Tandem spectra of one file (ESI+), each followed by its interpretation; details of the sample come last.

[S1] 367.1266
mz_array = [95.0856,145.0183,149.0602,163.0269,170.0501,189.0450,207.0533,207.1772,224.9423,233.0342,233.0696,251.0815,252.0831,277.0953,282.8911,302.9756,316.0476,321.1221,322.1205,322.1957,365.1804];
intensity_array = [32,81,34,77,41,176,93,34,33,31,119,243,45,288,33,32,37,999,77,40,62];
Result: Precursor loses CH2O2 to 321.1221. Ion C20H19N2O5+, likely [M+H]+ of C20H18N2O5; structure open. This scan alone may not settle the call. Estimated probability 0.75. Elutes at 2.2 min.

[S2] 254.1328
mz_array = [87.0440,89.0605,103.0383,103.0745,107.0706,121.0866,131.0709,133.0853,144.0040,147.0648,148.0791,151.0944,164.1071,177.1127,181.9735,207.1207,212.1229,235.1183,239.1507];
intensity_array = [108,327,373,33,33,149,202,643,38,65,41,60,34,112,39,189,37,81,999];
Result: Fragments with one fitting formula: 103.0383 C4H7O3+, 87.0440 C4H7O2+. No confident formula. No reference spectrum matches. Elutes at 1.8 min.

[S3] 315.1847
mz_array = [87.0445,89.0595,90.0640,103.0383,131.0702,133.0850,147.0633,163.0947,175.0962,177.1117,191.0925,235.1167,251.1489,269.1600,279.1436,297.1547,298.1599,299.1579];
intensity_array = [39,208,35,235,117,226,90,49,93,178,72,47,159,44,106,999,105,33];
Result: Likely magnesium adduct ion: MgC15H31O3S+. Estimated probability 0.50. Elutes at 2.2 min.

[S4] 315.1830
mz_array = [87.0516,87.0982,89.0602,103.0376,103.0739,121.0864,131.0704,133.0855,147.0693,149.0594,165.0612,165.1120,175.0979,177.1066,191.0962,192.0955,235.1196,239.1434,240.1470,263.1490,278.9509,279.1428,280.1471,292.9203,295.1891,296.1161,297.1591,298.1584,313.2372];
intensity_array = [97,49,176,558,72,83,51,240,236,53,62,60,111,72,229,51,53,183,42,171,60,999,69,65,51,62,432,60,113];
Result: Fragments with one fitting formula: 121.0864 C5H13O3+, 89.0602 C4H9O2+. No confident formula. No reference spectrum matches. Elutes at 2.1 min.

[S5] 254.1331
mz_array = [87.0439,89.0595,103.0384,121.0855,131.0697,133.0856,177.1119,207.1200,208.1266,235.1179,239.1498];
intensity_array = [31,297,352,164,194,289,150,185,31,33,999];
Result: Fragments with one fitting formula: 121.0855 C5H13O3+, 103.0384 C4H7O3+, 89.0595 C4H9O2+. No confident formula. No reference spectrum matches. Elutes at 1.8 min.

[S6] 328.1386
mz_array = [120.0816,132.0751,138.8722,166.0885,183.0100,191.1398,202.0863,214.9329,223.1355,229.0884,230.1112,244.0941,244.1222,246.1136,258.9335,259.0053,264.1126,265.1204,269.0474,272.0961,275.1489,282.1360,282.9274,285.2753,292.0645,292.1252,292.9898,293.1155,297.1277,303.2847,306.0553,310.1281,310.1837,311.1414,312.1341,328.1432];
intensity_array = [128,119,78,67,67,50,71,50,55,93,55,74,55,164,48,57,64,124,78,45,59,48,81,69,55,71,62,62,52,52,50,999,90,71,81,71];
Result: Precursor loses H2O to 310.1281. Ion C15H22NO7+, likely [M+H]+ of C15H21NO7; structure open. This scan alone may not settle the call. Estimated probability 0.75. Elutes at 0.7 min.

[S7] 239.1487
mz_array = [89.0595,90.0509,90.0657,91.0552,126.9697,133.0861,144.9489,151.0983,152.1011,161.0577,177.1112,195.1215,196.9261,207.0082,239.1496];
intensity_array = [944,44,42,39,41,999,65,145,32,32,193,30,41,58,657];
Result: Likely pentaethylene glycol, OCCOCCOCCOCCOCCO (C10H22O6, [M+H]+). Likely class: Organooxygen compounds. Estimated probability 0.74. Elutes at 1.7 min.
Possible structures for C10H22O6 [M+H]+ (probability): pentaethylene glycol, OCCOCCOCCOCCOCCO (0.74) | other (0.26)

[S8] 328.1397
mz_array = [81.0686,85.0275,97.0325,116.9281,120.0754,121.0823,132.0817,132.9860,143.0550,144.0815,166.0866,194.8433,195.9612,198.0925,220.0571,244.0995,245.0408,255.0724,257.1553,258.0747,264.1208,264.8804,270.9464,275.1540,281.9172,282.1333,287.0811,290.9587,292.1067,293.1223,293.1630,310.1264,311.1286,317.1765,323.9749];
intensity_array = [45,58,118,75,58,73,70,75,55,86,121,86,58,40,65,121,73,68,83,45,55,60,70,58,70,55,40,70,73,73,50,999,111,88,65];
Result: Precursor loses C6H10O5 to 166.0866. Ion C15H22NO7+, likely [M+H]+ of C15H21NO7; structure open. Likely class: Carboxylic acids and derivatives. This scan alone may not settle the call. Estimated probability 0.92. Elutes at 0.7 min.

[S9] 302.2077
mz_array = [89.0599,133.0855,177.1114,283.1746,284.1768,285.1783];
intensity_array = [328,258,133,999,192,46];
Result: Likely magnesium adduct ion: MgC16H31O2Na+. Estimated probability 0.53. Elutes at 2.1 min.

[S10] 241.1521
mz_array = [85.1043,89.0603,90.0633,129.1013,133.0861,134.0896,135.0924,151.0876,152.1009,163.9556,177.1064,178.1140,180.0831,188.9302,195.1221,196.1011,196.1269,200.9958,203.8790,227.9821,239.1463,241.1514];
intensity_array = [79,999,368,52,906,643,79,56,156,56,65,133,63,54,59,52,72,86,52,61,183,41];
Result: Fragments with one fitting formula: 89.0603 C4H9O2+. No confident formula. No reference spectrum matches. Elutes at 1.8 min.

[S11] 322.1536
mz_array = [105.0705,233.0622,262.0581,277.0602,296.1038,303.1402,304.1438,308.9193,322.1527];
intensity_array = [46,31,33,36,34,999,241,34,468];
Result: Best ion formula, uncertain: C19H20N3O2+. This scan alone may not settle the call. Elutes at 2.0 min.

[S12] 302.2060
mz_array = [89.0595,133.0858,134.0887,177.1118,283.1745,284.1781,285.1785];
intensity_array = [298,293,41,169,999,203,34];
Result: Likely magnesium adduct ion: MgC16H31O2Na+. Estimated probability 0.53. Elutes at 2.1 min.

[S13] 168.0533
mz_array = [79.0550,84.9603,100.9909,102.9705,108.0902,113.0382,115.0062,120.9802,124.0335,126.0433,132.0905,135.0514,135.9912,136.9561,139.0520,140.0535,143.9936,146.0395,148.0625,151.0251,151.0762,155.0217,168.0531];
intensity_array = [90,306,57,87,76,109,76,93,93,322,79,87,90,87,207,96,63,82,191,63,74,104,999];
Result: Precursor loses C2H2O to 126.0433. Fragments with one fitting formula: 113.0382 C9H5+. No confident formula. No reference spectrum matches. Elutes at 2.2 min.

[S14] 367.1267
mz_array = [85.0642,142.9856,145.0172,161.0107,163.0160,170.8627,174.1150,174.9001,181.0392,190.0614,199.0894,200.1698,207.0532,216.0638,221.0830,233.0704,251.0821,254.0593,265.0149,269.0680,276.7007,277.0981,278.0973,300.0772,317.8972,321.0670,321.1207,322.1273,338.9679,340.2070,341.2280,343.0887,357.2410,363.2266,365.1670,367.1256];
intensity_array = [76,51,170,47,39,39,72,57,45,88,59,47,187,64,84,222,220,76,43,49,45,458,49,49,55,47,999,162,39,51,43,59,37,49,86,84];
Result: Precursor loses CH2O2 to 321.1207. Ion C20H19N2O5+, likely [M+H]+ of C20H18N2O5; structure open. This scan alone may not settle the call. Estimated probability 0.73. Elutes at 2.1 min.

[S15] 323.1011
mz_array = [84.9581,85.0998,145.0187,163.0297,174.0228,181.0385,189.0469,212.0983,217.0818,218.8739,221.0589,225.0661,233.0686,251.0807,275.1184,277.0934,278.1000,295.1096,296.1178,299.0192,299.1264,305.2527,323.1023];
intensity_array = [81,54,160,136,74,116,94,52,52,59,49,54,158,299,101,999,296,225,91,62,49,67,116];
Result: Best ion formula, uncertain: C18H15N2O4+. This scan alone may not settle the call. Elutes at 1.8 min.

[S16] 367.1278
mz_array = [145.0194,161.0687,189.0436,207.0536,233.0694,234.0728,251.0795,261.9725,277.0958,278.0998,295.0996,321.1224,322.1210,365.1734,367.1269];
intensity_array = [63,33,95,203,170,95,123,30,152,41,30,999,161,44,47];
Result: Precursor loses CH2O2 to 321.1224. Best ion formula, uncertain: C20H19N2O5+. This scan alone may not settle the call. Estimated probability 0.90. Elutes at 2.1 min.

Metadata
Organism: Homo sapiens
Instrument: maXis
Study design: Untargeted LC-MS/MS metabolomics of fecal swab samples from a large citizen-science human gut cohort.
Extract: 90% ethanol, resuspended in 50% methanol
Material: feces
Project: AmericanGut3K dataset
